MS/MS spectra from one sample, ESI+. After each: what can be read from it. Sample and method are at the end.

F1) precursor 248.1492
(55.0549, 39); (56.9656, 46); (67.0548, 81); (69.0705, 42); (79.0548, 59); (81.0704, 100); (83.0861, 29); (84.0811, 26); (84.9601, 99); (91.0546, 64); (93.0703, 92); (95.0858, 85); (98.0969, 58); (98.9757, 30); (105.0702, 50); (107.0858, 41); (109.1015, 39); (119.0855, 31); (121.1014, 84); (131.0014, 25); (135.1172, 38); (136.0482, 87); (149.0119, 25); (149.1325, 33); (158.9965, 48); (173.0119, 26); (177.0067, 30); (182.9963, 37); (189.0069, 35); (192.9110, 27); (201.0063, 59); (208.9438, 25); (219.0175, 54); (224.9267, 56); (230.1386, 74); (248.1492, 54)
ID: Tentatively the lipid CAR 4:0;O (C11H21NO5, [M+H]+). A better scan would help confirm this. Estimated probability 0.70. It comes off at 25 s.
Assigned peaks: 55.0549 = C4H7+ (loss of C7H15NO5) | 67.0548 = C5H7+ (loss of C6H15NO5) | 69.0705 = C5H9+ (loss of C6H13NO5) | 79.0548 = C6H7+ (loss of C5H15NO5) | 81.0704 = C6H9+ (loss of C5H13NO5) | 83.0861 = C6H11+ (loss of C5H11NO5) | 84.0811 = C5H10N+ (loss of C6H12O5) | 91.0546 = C7H7+ (loss of C4H15NO5) | 93.0703 = C7H9+ (loss of C4H13NO5) | 95.0858 = C7H11+ (loss of C4H11NO5) | 98.0969 = C6H12N+ (loss of C5H10O5) | 105.0702 = C8H9+ (loss of C3H13NO5) | 107.0858 = C8H11+ (loss of C3H11NO5) | 109.1015 = C8H13+ (loss of C3H9NO5) | 119.0855 = C9H11+ (loss of C2H11NO5) | 121.1014 = C9H13+ (loss of C2H9NO5) | 135.1172 = C10H15+ (loss of CH7NO5) | 230.1386 = C11H20NO4+ (loss of H2O) | 248.1492 = precursor

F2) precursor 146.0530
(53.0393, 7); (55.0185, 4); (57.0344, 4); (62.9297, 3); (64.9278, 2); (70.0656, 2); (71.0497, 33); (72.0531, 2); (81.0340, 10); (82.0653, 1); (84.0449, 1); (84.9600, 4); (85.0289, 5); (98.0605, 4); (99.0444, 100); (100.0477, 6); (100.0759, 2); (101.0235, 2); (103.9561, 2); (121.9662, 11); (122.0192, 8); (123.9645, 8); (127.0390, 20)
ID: Composition C6H9O4+; not identified further. What was isolated is the M+1 isotope of that ion. Estimated probability 0.98. It comes off at 38 s.

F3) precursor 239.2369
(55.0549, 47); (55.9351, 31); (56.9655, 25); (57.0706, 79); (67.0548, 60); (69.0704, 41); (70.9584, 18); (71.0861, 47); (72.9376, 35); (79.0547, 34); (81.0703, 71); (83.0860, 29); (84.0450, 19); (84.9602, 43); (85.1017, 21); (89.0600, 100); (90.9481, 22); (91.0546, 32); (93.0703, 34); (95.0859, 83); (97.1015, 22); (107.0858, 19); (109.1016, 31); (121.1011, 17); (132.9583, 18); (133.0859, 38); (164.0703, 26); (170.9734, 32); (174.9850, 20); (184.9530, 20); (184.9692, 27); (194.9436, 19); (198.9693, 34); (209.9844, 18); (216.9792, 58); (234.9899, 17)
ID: By mass alone: 109.1016 C8H13+, 97.1015 C7H13+, 95.0859 C7H11+, 85.1017 C6H13+, 83.0860 C6H11+, 81.0703 C6H9+, 71.0861 C5H11+, 69.0704 C5H9+, 67.0548 C5H7+. No confident formula. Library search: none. It comes off at 72 s.

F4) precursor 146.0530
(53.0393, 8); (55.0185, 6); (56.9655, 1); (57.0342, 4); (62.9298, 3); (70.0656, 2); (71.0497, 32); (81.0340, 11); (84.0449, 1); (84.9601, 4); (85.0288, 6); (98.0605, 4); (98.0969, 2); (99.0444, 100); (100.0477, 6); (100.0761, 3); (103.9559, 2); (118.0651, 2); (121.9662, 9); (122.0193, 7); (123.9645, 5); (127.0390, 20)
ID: Composition C6H9O4+; not identified further. What was isolated is the M+1 isotope of that ion. Estimated probability 0.98. It comes off at 78 s.

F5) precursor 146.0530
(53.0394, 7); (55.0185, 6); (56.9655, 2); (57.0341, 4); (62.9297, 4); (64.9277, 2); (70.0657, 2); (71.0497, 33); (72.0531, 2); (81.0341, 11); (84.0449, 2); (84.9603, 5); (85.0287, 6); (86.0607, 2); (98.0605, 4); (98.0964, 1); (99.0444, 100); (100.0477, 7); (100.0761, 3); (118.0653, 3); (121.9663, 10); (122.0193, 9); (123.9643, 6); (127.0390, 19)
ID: Composition C6H9O4+; not identified further. What was isolated is the M+1 isotope of that ion. Estimated probability 0.98. It comes off at 102 s.

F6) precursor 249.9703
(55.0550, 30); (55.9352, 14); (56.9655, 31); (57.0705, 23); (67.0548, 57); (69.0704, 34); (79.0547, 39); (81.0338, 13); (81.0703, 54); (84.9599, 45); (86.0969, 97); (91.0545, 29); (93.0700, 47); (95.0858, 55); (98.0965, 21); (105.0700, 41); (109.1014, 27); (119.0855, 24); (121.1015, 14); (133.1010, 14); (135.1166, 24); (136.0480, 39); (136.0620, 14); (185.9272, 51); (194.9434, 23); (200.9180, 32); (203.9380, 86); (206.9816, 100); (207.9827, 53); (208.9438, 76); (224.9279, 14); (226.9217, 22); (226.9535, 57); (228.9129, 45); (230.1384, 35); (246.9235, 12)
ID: Likely inorganic or metal-containing ion. Estimated probability 0.80. It comes off at 129 s.

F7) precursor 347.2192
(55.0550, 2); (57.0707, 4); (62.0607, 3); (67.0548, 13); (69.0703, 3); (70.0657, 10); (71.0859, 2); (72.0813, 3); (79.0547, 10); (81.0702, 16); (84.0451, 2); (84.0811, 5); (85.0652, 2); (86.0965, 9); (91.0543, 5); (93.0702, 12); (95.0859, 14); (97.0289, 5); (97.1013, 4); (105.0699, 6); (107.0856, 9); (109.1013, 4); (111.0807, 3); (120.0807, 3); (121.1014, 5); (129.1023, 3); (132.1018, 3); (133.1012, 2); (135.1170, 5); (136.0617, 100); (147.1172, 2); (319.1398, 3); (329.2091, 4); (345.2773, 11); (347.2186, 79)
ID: Composition C19H32NaO4+; not identified further. Another ion of the same compound would help confirm this. It comes off at 137 s.

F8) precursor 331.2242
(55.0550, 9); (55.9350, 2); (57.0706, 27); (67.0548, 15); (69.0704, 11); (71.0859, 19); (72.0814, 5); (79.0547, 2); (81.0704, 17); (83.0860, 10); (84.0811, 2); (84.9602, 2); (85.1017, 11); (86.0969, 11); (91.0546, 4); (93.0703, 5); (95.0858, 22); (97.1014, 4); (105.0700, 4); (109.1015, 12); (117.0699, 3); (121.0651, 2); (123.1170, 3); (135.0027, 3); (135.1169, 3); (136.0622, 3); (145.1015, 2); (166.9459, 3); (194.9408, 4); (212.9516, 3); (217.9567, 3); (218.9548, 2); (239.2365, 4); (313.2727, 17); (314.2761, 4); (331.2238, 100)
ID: By mass alone: 136.0622 C5H6N5+, 135.1169 C10H15+, 123.1170 C9H15+, 121.0651 C8H9O+, 117.0699 C9H9+, 109.1015 C8H13+, 105.0700 C8H9+, 97.1014 C7H13+, 95.0858 C7H11+, 93.0703 C7H9+, 91.0546 C7H7+, 86.0969 C5H12N+, 85.1017 C6H13+, 84.0811 C5H10N+, 83.0860 C6H11+, 81.0704 C6H9+, 79.0547 C6H7+, 72.0814 C4H10N+, 71.0859 C5H11+, 69.0704 C5H9+, 67.0548 C5H7+. Possible markers: 91.0546 (benzyl or tropylium), 86.0969 (leucine or isoleucine immonium). No confident formula. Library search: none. It comes off at 140 s.

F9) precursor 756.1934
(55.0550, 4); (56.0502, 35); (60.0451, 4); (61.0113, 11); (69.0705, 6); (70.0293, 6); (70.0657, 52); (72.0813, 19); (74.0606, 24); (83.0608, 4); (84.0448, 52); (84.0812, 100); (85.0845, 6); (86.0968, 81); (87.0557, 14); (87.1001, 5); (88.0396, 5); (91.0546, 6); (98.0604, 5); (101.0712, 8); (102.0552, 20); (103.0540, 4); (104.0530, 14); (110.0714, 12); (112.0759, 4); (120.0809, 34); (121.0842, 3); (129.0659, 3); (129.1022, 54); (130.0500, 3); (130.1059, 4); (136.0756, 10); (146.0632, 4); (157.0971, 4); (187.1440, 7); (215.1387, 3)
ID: By mass alone: 136.0756 C8H10NO+, 129.1022 C6H13N2O+, 120.0809 C8H10N+, 110.0714 C5H8N3+, 102.0552 C4H8NO2+, 101.0712 C4H9N2O+, 91.0546 C7H7+, 88.0396 C3H6NO2+, 87.0557 C3H7N2O+, 86.0968 C5H12N+, 84.0812 C5H10N+, 84.0448 C4H6NO+, 74.0606 C3H8NO+, 72.0813 C4H10N+, 70.0657 C4H8N+, 70.0293 C3H4NO+, 69.0705 C5H9+. Possible markers: 120.0809 (phenylalanine immonium), 86.0968 (leucine or isoleucine immonium), 84.0812 (lysine or pipecolate immonium). Ranked ion formulas (unconfirmed): C27H38N3O22+ 0.11. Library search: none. It comes off at 145 s.

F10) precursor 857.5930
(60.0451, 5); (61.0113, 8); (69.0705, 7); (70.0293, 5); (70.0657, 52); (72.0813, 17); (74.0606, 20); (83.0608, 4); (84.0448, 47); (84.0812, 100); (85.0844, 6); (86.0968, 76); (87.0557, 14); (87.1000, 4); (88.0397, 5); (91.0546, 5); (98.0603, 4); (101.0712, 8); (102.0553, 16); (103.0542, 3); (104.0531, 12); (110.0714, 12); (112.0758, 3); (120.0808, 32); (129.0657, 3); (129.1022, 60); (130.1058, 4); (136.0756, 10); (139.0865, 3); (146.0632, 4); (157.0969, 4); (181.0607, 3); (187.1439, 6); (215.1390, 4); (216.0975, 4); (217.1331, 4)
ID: By mass alone: 136.0756 C8H10NO+, 129.1022 C6H13N2O+, 120.0808 C8H10N+, 110.0714 C5H8N3+, 102.0553 C4H8NO2+, 101.0712 C4H9N2O+, 87.0557 C3H7N2O+, 86.0968 C5H12N+, 84.0812 C5H10N+, 84.0448 C4H6NO+, 74.0606 C3H8NO+, 72.0813 C4H10N+, 70.0657 C4H8N+, 70.0293 C3H4NO+, 69.0705 C5H9+. Possible markers: 120.0808 (phenylalanine immonium), 86.0968 (leucine or isoleucine immonium), 84.0812 (lysine or pipecolate immonium). No confident formula. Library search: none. It comes off at 145 s.

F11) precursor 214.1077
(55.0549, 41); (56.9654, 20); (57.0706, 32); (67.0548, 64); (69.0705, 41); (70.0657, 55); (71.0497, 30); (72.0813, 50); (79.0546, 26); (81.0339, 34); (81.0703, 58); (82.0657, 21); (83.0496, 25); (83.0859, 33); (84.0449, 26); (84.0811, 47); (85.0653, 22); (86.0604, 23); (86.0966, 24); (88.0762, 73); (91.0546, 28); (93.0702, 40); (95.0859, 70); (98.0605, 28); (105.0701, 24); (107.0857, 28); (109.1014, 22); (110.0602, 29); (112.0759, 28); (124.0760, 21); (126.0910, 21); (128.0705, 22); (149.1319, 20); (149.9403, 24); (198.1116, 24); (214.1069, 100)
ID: Best ion formula, uncertain: C10H16NO4+. Estimated probability 0.89. It comes off at 145 s.
Assigned peaks: 55.0549 = C4H7+ (loss of C6H9NO4) | 57.0706 = C4H9+ (loss of C6H7NO4) | 67.0548 = C5H7+ (loss of C5H9NO4) | 69.0705 = C5H9+ (loss of C5H7NO4) | 71.0497 = C4H7O+ (loss of C6H9NO3) | 79.0546 = C6H7+ (loss of C4H9NO4) | 81.0339 = C5H5O+ (loss of C5H11NO3) | 81.0703 = C6H9+ (loss of C4H7NO4) | 83.0496 = C5H7O+ (loss of C5H9NO3) | 83.0859 = C6H11+ (loss of C4H5NO4) | 85.0653 = C5H9O+ (loss of C5H7NO3) | 91.0546 = C7H7+ (loss of C3H9NO4) | 93.0702 = C7H9+ (loss of C3H7NO4) | 95.0859 = C7H11+ (loss of C3H5NO4) | 105.0701 = C8H9+ (loss of C2H7NO4) | 107.0857 = C8H11+ (loss of C2H5NO4) | 109.1014 = C8H13+ (loss of C2H3NO4) | 214.1069 = precursor

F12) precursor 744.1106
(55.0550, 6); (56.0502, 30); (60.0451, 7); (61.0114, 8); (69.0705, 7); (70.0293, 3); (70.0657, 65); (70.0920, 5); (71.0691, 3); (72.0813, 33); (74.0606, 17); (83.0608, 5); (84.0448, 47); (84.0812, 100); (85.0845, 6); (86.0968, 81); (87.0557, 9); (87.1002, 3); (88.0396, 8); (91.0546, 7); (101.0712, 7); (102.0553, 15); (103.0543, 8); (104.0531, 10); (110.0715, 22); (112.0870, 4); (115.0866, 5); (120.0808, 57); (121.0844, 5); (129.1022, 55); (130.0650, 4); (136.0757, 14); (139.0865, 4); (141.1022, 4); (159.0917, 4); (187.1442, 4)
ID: By mass alone: 136.0757 C8H10NO+, 129.1022 C6H13N2O+, 120.0808 C8H10N+, 110.0715 C5H8N3+, 103.0543 C8H7+, 102.0553 C4H8NO2+, 101.0712 C4H9N2O+, 91.0546 C7H7+, 88.0396 C3H6NO2+, 87.0557 C3H7N2O+, 86.0968 C5H12N+, 84.0812 C5H10N+, 84.0448 C4H6NO+, 74.0606 C3H8NO+, 72.0813 C4H10N+, 70.0657 C4H8N+, 69.0705 C5H9+. Possible markers: 120.0808 (phenylalanine immonium), 110.0715 (histidine immonium), 86.0968 (leucine or isoleucine immonium). No confident formula. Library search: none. It comes off at 145 s.

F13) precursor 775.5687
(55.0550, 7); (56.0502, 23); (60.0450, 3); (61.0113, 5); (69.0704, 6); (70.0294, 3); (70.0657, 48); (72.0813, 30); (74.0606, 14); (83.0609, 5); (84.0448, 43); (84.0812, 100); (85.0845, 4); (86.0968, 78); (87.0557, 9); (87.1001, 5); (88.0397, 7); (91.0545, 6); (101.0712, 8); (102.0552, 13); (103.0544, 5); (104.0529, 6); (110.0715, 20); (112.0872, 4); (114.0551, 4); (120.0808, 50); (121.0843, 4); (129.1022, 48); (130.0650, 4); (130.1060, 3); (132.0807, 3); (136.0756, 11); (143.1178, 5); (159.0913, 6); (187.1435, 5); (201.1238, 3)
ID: By mass alone: 136.0756 C8H10NO+, 129.1022 C6H13N2O+, 120.0808 C8H10N+, 110.0715 C5H8N3+, 103.0544 C8H7+, 102.0552 C4H8NO2+, 101.0712 C4H9N2O+, 91.0545 C7H7+, 88.0397 C3H6NO2+, 87.0557 C3H7N2O+, 86.0968 C5H12N+, 84.0812 C5H10N+, 84.0448 C4H6NO+, 74.0606 C3H8NO+, 72.0813 C4H10N+, 70.0657 C4H8N+, 69.0704 C5H9+. Possible markers: 120.0808 (phenylalanine immonium), 110.0715 (histidine immonium), 86.0968 (leucine or isoleucine immonium). No confident formula. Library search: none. It comes off at 146 s.

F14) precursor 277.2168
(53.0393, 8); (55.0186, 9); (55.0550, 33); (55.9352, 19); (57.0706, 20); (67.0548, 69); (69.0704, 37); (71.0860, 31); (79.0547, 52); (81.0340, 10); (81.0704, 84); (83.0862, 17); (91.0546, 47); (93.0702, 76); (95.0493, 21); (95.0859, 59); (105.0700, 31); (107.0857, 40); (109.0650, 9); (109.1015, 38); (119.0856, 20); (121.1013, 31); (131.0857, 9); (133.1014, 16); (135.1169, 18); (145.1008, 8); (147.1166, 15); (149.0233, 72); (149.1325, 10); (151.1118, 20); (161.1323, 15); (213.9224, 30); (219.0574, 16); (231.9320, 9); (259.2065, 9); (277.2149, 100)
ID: Precursor loses H2O to 259.2065. By mass alone: 151.1118 C10H15O+, 149.1325 C11H17+, 135.1169 C10H15+, 133.1014 C10H13+, 131.0857 C10H11+, 121.1013 C9H13+, 119.0856 C9H11+, 109.1015 C8H13+, 109.0650 C7H9O+, 107.0857 C8H11+, 105.0700 C8H9+, 95.0859 C7H11+, 95.0493 C6H7O+, 93.0702 C7H9+, 91.0546 C7H7+, 83.0862 C6H11+, 81.0704 C6H9+, 81.0340 C5H5O+, 79.0547 C6H7+, 71.0860 C5H11+, 69.0704 C5H9+, 67.0548 C5H7+. Possible markers: 91.0546 (benzyl or tropylium). No confident formula. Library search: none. It comes off at 146 s.

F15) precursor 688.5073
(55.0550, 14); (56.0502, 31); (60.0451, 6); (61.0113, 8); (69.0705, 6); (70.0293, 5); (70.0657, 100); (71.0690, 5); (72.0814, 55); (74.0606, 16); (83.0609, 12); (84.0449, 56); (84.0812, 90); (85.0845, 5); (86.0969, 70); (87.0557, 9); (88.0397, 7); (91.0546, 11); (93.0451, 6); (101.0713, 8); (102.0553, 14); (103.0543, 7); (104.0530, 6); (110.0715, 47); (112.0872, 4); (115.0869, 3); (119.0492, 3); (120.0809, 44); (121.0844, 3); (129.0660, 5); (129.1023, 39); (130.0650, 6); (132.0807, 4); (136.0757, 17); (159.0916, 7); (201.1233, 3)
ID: By mass alone: 159.0916 C10H11N2+, 136.0757 C8H10NO+, 130.0650 C9H8N+, 129.1023 C6H13N2O+, 120.0809 C8H10N+, 110.0715 C5H8N3+, 103.0543 C8H7+, 102.0553 C4H8NO2+, 101.0713 C4H9N2O+, 93.0451 C5H5N2+, 91.0546 C7H7+, 88.0397 C3H6NO2+, 87.0557 C3H7N2O+, 86.0969 C5H12N+, 84.0812 C5H10N+, 84.0449 C4H6NO+, 83.0609 C4H7N2+, 74.0606 C3H8NO+, 72.0814 C4H10N+, 70.0657 C4H8N+, 70.0293 C3H4NO+, 69.0705 C5H9+. Possible markers: 136.0757 (tyrosine immonium), 120.0809 (phenylalanine immonium), 110.0715 (histidine immonium). No confident formula. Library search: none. It comes off at 147 s.

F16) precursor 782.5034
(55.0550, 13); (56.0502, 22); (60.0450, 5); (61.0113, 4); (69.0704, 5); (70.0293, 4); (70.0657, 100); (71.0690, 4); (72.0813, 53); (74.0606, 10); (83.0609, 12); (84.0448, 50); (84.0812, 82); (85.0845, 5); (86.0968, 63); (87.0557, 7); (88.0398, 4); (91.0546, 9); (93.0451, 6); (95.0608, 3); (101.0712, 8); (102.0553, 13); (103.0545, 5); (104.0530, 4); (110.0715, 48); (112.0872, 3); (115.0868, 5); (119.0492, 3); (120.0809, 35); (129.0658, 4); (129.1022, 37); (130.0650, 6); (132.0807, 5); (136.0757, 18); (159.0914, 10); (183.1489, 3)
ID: By mass alone: 136.0757 C8H10NO+, 132.0807 C9H10N+, 130.0650 C9H8N+, 129.1022 C6H13N2O+, 120.0809 C8H10N+, 110.0715 C5H8N3+, 103.0545 C8H7+, 102.0553 C4H8NO2+, 101.0712 C4H9N2O+, 93.0451 C5H5N2+, 91.0546 C7H7+, 87.0557 C3H7N2O+, 86.0968 C5H12N+, 84.0812 C5H10N+, 84.0448 C4H6NO+, 83.0609 C4H7N2+, 74.0606 C3H8NO+, 72.0813 C4H10N+, 70.0657 C4H8N+. Possible markers: 136.0757 (tyrosine immonium), 120.0809 (phenylalanine immonium), 110.0715 (histidine immonium). No confident formula. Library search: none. It comes off at 148 s.

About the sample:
Acquired on: Q Exactive Plus
Sample: method: C8 column, positive mode, Q Exactive Plus; run type: pooled QC
Title: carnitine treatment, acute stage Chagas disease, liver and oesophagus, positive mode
